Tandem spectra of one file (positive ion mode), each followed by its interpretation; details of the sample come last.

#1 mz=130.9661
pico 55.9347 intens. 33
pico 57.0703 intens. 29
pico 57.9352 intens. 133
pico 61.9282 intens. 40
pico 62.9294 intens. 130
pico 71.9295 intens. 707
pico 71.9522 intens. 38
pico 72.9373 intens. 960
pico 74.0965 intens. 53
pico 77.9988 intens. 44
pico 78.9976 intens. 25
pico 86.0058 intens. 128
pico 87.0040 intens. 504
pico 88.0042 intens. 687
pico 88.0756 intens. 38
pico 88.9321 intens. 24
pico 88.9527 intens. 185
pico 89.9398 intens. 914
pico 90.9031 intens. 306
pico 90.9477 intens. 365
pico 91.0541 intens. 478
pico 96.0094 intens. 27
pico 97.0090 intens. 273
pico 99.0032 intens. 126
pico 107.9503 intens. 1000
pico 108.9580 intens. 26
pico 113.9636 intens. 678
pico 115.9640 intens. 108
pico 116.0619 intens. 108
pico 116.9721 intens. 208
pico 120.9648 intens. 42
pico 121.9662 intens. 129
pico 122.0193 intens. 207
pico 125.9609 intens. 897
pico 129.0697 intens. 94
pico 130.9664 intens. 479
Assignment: Likely iron adduct ion: FeC2H5NO2+. Retention time: 324 s.

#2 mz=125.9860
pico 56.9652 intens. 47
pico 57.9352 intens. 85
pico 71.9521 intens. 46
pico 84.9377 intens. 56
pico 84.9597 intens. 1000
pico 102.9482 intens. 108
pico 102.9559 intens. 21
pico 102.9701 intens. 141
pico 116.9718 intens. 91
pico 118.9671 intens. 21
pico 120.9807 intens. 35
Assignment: Likely inorganic or metal-containing ion. Retention time: 324 s.

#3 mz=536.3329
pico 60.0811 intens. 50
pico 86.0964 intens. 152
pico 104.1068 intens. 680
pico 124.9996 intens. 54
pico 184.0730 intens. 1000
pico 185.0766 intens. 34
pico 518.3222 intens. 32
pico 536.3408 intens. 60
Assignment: A weak lead: LPC 18:2;O, C26H50NO8P, [M+H]+. Retention time: 320 s.
Assigned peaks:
184.0730 C5H15NO4P+
124.9996 C2H6O4P+
104.1068 C5H14NO+
86.0964 C5H12N+
60.0811 C3H10N+

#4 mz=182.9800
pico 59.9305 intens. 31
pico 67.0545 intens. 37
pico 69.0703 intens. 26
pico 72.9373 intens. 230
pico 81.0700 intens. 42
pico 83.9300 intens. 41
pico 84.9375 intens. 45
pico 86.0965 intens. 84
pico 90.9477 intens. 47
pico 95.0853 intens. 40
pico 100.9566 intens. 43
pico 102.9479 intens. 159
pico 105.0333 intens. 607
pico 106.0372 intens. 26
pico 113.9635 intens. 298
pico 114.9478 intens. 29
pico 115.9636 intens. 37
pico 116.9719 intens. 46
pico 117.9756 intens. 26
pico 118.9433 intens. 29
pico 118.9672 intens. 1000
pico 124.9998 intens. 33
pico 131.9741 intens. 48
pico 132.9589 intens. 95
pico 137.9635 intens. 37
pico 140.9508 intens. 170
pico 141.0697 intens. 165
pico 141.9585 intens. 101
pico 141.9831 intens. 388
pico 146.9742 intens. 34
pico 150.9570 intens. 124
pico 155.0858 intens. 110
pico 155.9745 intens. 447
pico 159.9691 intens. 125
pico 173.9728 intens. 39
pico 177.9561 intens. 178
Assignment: Likely inorganic or metal-containing ion. Retention time: 322 s.

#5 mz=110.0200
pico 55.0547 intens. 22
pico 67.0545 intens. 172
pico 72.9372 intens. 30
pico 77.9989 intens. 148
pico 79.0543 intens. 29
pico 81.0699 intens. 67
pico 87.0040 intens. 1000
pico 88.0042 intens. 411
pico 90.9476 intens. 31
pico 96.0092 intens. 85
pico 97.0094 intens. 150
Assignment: Likely magnesium adduct ion: MgC2H4N3O+. A better scan would help confirm this. Retention time: 319 s.

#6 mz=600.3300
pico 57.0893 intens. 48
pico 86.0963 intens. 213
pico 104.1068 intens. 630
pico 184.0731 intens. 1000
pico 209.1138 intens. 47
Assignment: A weak lead: PC 22:5;O, C30H50NO9P, [M+H]+. Retention time: 324 s.
Assigned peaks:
184.0731 C5H15NO4P+
104.1068 C5H14NO+
86.0963 C5H12N+

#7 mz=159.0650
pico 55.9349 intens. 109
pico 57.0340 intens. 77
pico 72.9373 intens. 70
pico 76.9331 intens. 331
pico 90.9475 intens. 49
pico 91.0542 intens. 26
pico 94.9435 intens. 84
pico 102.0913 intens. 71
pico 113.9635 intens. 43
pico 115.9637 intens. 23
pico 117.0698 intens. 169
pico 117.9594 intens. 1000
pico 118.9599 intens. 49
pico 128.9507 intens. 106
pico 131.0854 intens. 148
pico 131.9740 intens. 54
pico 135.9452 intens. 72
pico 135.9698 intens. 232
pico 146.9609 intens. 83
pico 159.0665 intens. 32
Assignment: Tentative composition C7H11O4+. A better scan would help confirm this. Much of the strong signal is not assigned to this ion. Retention time: 325 s.

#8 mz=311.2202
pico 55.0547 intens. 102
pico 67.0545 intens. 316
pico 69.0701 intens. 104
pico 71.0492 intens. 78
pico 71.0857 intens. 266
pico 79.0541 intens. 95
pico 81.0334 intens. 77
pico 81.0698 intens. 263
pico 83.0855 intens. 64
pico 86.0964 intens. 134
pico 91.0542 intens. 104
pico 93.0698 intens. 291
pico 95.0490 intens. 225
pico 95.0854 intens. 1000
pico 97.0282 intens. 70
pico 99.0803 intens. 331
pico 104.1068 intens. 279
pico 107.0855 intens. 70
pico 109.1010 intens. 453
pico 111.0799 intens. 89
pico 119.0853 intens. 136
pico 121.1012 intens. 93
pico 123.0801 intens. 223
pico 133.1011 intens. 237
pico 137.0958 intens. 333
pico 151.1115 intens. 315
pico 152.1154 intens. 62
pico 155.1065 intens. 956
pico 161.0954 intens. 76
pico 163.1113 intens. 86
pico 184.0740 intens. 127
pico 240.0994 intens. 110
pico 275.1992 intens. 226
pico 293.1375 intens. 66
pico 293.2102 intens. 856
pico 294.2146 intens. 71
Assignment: Precursor loses H2O to 293.2102, 2 H2O to 275.1992. Low-mass fragments fit 163.1113 C11H15O+, 155.1065 C9H15O2+, 151.1115 C10H15O+, 137.0958 C9H13O+, 133.1011 C10H13+, 123.0801 C8H11O+, 121.1012 C9H13+, 119.0853 C9H11+, 109.1010 C8H13+, 107.0855 C8H11+, 104.1068 C5H14NO+, 99.0803 C6H11O+, 97.0282 C5H5O2+, 95.0854 C7H11+, 95.0490 C6H7O+, 93.0698 C7H9+, 91.0542 C7H7+, 86.0964 C5H12N+, 83.0855 C6H11+, 81.0698 C6H9+, 81.0334 C5H5O+, 79.0541 C6H7+, 71.0857 C5H11+, 71.0492 C4H7O+, 69.0701 C5H9+, 67.0545 C5H7+, 55.0547 C4H7+. Retention time: 319 s.

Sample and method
Species: Mus musculus
Acquired on: Q Exactive
Preparation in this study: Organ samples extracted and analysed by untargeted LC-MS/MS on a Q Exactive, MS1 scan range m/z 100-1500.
Sex: female
Material: heart
Project: ABX 3D Mouse Plates 22-28
Keywords: 3DMouse
Repository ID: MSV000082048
